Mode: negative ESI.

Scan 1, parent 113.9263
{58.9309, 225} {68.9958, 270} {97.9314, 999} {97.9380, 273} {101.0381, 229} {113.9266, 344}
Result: Reads as inorganic or metal-containing ion. RT = 501 s Energy setting: 57.

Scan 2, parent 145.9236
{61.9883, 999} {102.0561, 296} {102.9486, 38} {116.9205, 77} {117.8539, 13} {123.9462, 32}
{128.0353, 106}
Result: Unknown. The spectrum may be mixed. RT = 522 s Energy setting: 57.

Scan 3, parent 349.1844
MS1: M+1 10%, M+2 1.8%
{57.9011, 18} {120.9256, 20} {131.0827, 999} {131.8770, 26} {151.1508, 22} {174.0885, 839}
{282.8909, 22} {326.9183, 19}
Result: Best ion formula, uncertain: C12H25N6O6-. RT = 526 s Energy setting: 57.
Assigned peaks: 174.0885: C6H12N3O3- | 131.0827: C5H11N2O2-

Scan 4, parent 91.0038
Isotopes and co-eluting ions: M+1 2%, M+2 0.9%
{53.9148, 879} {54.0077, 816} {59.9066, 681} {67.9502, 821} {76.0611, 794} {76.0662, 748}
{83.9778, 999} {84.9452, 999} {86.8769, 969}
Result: Reads as inorganic or metal-containing ion. RT = 557 s Energy setting: 57.

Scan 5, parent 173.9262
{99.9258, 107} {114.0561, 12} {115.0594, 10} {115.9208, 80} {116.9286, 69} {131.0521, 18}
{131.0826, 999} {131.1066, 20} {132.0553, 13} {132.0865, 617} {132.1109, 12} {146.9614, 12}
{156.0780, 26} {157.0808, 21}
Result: Reads as metal adduct ion. This scan alone may not settle the call. The spectrum may be mixed. RT = 567 s Energy setting: 57.

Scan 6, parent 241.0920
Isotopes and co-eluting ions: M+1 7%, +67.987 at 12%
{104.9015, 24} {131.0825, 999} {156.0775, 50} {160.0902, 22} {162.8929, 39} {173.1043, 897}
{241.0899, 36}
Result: [M-H+HCOONa]- of C6H14N4O2; best candidate, uncertain: Arginine, NC(N)=NCCCC(N)C(=O)O. Another ion of the same compound would help confirm this. RT = 568 s Energy setting: 57.
Assigned peaks: 241.0899: C7H14N4NaO4- (precursor) | 173.1043: C6H13N4O2- (loss of CHNaO2) | 156.0775: C6H10N3O2- (loss of CH4NNaO2) | 131.0825: C5H11N2O2-

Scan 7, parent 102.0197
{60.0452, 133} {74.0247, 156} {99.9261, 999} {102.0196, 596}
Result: C3H4NO3-; most likely C3H5NO3 as [M-H]-. No structure assigned. RT = 586 s Energy setting: 57.

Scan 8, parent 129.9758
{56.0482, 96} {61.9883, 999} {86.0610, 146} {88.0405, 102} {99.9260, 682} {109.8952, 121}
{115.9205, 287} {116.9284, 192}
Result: No confident match or formula. The spectrum may be mixed. RT = 591 s Energy setting: 57.

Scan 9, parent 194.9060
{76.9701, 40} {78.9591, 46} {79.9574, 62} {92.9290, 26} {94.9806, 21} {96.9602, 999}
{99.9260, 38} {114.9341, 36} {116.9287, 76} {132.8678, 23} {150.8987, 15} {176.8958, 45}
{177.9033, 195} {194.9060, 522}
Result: Reads as inorganic or metal-containing ion. The spectrum may be mixed. RT = 596 s Energy setting: 57.

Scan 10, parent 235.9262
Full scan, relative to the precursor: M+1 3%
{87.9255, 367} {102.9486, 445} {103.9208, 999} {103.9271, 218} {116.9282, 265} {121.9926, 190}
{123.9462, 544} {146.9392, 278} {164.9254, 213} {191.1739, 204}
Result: Reads as inorganic or metal-containing ion. RT = 621 s Energy setting: 57.

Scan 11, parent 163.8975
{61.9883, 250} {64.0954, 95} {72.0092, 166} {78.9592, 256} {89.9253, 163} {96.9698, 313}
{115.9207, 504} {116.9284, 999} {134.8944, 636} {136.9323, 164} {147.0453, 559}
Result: Reads as inorganic or metal-containing ion. RT = 626 s Energy setting: 57.

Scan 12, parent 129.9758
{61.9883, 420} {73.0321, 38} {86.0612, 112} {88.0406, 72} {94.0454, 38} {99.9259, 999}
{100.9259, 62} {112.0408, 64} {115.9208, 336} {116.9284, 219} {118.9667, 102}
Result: Unassigned. The spectrum may be mixed. RT = 637 s Energy setting: 57.

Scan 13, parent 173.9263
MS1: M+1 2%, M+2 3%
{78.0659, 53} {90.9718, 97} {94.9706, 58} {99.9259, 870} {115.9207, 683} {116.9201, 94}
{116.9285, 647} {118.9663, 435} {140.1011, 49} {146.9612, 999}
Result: Reads as inorganic or metal-containing ion. RT = 718 s Energy setting: 57.

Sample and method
Organism listed for the study: Eggerthella lenta
Acquired on: Thermo Q Exactive HF hybrid Orbitrap
Sample: chromatography: HILIC; ACQUITY UPLC BEH Amide (150 x 2.1mm,1.7um); sample: R_c_TP4i_1; arg group: R
Title: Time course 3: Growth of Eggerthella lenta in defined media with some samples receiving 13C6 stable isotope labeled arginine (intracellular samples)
